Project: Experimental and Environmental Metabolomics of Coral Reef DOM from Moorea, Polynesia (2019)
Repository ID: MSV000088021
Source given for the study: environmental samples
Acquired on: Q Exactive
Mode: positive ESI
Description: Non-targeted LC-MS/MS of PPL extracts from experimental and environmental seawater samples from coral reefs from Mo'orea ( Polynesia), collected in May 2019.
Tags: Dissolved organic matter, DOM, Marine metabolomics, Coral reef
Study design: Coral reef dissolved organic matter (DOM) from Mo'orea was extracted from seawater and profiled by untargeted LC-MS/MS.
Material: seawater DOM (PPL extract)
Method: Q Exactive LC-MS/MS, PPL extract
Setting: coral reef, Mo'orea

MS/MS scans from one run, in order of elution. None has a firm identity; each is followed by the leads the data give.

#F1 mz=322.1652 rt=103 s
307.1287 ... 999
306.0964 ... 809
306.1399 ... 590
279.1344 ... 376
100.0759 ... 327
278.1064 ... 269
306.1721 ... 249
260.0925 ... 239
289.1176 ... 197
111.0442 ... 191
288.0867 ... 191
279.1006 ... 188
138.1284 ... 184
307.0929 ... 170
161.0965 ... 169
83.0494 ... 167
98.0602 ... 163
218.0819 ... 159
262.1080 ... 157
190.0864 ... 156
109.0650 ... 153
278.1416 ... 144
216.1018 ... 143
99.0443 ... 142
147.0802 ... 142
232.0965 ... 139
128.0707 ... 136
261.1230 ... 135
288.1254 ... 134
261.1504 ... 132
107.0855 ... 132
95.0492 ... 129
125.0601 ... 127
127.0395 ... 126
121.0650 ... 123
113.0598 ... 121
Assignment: Ion formula probably C17H24NO5+. This scan alone may not settle the call.

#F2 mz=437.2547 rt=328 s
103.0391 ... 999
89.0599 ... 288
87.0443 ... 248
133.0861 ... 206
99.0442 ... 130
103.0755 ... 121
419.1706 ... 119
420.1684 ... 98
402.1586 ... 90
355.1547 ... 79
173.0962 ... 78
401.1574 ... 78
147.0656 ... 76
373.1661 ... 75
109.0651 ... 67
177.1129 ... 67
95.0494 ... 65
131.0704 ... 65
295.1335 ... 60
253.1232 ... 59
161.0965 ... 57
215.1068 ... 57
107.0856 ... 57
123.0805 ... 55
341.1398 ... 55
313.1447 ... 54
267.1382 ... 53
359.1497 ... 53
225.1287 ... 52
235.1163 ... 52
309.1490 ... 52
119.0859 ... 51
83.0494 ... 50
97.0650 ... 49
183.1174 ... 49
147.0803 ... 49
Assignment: By mass alone: 147.0656 C6H11O4+, 133.0861 C6H13O3+, 131.0704 C6H11O3+, 123.0805 C8H11O+, 119.0859 C9H11+, 109.0651 C7H9O+, 107.0856 C8H11+, 103.0755 C5H11O2+, 103.0391 C4H7O3+, 99.0442 C5H7O2+, 95.0494 C6H7O+, 89.0599 C4H9O2+, 87.0443 C4H7O2+, 83.0494 C5H7O+. Possible markers: 133.0861 (polyethylene glycol unit), 89.0599 (polyethylene glycol unit). Formula candidates: C24H37O7+ (score 0.19, explains 68%).

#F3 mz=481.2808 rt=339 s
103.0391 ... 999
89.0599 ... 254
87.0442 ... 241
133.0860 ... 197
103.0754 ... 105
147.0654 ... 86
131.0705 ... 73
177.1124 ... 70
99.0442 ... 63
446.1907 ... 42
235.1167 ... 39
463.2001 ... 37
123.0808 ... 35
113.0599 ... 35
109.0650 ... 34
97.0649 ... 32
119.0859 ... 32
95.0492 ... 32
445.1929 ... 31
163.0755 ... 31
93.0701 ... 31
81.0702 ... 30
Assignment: By mass alone: 147.0654 C6H11O4+, 133.0860 C6H13O3+, 131.0705 C6H11O3+, 103.0754 C5H11O2+, 103.0391 C4H7O3+, 99.0442 C5H7O2+, 89.0599 C4H9O2+, 87.0442 C4H7O2+. Possible markers: 133.0860 (polyethylene glycol unit), 89.0599 (polyethylene glycol unit). Formula candidates: C26H41O8+ (score 0.38, explains 87%).

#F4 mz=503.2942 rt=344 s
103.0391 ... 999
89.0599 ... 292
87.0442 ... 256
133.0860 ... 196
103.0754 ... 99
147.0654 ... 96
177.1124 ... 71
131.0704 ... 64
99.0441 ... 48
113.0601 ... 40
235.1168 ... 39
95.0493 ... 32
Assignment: By mass alone: 147.0654 C6H11O4+, 133.0860 C6H13O3+, 131.0704 C6H11O3+, 103.0754 C5H11O2+, 103.0391 C4H7O3+, 89.0599 C4H9O2+, 87.0442 C4H7O2+. Possible markers: 133.0860 (polyethylene glycol unit), 89.0599 (polyethylene glycol unit).

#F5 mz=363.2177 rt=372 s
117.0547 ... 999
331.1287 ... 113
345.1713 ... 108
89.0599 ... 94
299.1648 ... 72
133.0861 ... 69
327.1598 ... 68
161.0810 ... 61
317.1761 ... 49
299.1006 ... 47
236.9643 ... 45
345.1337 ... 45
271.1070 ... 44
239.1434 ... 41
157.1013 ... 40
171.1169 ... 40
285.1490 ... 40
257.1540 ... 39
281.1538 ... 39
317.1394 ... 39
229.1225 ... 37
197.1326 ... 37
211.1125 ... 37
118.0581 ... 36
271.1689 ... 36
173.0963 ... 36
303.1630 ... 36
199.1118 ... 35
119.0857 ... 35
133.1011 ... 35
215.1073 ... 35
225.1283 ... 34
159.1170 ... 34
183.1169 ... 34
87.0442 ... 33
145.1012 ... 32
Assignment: By mass alone: 161.0810 C7H13O4+, 133.0861 C6H13O3+, 117.0547 C5H9O3+, 89.0599 C4H9O2+. Formula candidates: C21H31O5+ (score 0.13, explains 56%).

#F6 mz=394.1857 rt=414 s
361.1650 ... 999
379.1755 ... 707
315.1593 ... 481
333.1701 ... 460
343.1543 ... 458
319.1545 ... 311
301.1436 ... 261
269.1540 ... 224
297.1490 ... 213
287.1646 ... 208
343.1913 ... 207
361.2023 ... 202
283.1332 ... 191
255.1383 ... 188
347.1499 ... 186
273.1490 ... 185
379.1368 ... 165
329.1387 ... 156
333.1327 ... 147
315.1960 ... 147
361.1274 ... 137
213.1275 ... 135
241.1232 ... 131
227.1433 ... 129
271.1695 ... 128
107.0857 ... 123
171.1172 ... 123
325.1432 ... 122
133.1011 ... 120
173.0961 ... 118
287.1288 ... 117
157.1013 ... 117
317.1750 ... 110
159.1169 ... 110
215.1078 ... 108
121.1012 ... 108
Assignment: Ion formula probably C20H28NO7+.
Peaks: 347.1499 = C19H23O6+ (loss of CH5NO) | 333.1701 = C19H25O5+ (loss of CH3NO2) | 333.1327 = C18H21O6+ (loss of C2H7NO) | 329.1387 = C19H21O5+ (loss of CH7NO2) | 319.1545 = C18H23O5+ (loss of C2H5NO2) | 317.1750 = C19H25O4+ (loss of CH3NO3) | 315.1593 = C19H23O4+ (loss of CH5NO3) | 301.1436 = C18H21O4+ (loss of C2H7NO3) | 297.1490 = C19H21O3+ (loss of CH7NO4) | 287.1646 = C18H23O3+ | 287.1288 = C17H19O4+ | 283.1332 = C18H19O3+ | 273.1490 = C17H21O3+ | 271.1695 = C18H23O2+ | 269.1540 = C18H21O2+ | 255.1383 = C17H19O2+ | 241.1232 = C16H17O2+ | 227.1433 = C16H19O+ | 215.1078 = C14H15O2+ | 213.1275 = C15H17O+ | 173.0961 = C12H13O+ | 171.1172 = C13H15+ | 159.1169 = C12H15+ | 157.1013 = C12H13+ | 133.1011 = C10H13+ | 121.1012 = C9H13+ | 107.0857 = C8H11+

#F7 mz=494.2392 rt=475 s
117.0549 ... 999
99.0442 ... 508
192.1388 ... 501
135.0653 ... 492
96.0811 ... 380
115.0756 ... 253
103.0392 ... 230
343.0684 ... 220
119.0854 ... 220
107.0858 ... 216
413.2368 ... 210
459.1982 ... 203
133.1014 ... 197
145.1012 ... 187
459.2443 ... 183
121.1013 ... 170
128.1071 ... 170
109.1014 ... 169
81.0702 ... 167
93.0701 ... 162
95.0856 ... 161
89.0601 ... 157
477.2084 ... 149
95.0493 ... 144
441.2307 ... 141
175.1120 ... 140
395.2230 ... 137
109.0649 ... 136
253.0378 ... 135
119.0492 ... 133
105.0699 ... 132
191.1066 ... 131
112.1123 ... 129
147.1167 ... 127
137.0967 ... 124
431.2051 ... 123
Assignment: Ion formula probably C25H36NO9+. This ion alone may not settle the call.
Peaks: 192.1388 = C12H18NO+ | 191.1066 = C12H15O2+ | 175.1120 = C12H15O+ | 147.1167 = C11H15+ | 145.1012 = C11H13+ | 137.0967 = C9H13O+ | 135.0653 = C5H11O4+ | 133.1014 = C10H13+ | 128.1071 = C7H14NO+ | 121.1013 = C9H13+ | 119.0854 = C9H11+ | 119.0492 = C8H7O+ | 117.0549 = C5H9O3+ | 115.0756 = C6H11O2+ | 112.1123 = C7H14N+ | 109.1014 = C8H13+ | 109.0649 = C7H9O+ | 107.0858 = C8H11+ | 105.0699 = C8H9+ | 103.0392 = C4H7O3+ | 99.0442 = C5H7O2+ | 96.0811 = C6H10N+ | 95.0856 = C7H11+ | 95.0493 = C6H7O+ | 93.0701 = C7H9+ | 89.0601 = C4H9O2+ | 81.0702 = C6H9+

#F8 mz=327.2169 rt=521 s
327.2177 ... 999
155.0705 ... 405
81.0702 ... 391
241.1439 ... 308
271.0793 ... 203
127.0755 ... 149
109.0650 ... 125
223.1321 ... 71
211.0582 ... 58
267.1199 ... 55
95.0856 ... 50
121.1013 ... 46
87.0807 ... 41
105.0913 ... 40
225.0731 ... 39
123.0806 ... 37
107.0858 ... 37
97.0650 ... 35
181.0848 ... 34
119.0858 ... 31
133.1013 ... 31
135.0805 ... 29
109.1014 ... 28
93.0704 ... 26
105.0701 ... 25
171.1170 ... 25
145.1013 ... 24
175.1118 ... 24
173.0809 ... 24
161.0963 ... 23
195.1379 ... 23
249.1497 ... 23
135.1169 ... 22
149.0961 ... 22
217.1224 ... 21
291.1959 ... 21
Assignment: Ion formula probably C18H31O5+.
Peaks: 327.2177 = C18H31O5+ (precursor) | 291.1959 = C18H27O3+ (loss of 2 H2O) | 249.1497 = C15H21O3+ (loss of C3H10O2) | 241.1439 = C13H21O4+ (loss of C5H10O) | 223.1321 = C13H19O3+ | 195.1379 = C12H19O2+ | 175.1118 = C12H15O+ | 173.0809 = C8H13O4+ | 171.1170 = C13H15+ | 161.0963 = C11H13O+ | 155.0705 = C8H11O3+ | 149.0961 = C10H13O+ | 145.1013 = C11H13+ | 135.1169 = C10H15+ | 135.0805 = C9H11O+ | 133.1013 = C10H13+ | 127.0755 = C7H11O2+ | 123.0806 = C8H11O+ | 121.1013 = C9H13+ | 119.0858 = C9H11+ | 109.1014 = C8H13+ | 109.0650 = C7H9O+ | 107.0858 = C8H11+ | 105.0913 = C5H13O2+ | 105.0701 = C8H9+ | 97.0650 = C6H9O+ | 95.0856 = C7H11+ | 93.0704 = C7H9+ | 87.0807 = C5H11O+ | 81.0702 = C6H9+

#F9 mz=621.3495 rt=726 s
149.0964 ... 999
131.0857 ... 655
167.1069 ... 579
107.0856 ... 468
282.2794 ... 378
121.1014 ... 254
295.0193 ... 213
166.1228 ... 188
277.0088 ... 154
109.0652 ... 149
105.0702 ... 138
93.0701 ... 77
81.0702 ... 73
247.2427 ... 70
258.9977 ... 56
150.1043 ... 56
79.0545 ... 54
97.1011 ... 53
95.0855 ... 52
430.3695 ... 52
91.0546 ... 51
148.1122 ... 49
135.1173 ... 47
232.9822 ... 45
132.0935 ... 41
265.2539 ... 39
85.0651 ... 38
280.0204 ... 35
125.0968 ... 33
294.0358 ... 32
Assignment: By mass alone: 167.1069 C10H15O2+, 166.1228 C10H16NO+, 149.0964 C10H13O+, 131.0857 C10H11+, 121.1014 C9H13+, 109.0652 C7H9O+, 107.0856 C8H11+, 105.0702 C8H9+, 97.1011 C7H13+, 95.0855 C7H11+, 93.0701 C7H9+, 91.0546 C7H7+, 81.0702 C6H9+, 79.0545 C6H7+. Formula candidates: C31H49N4O9+ (score 0.16, explains 97%).
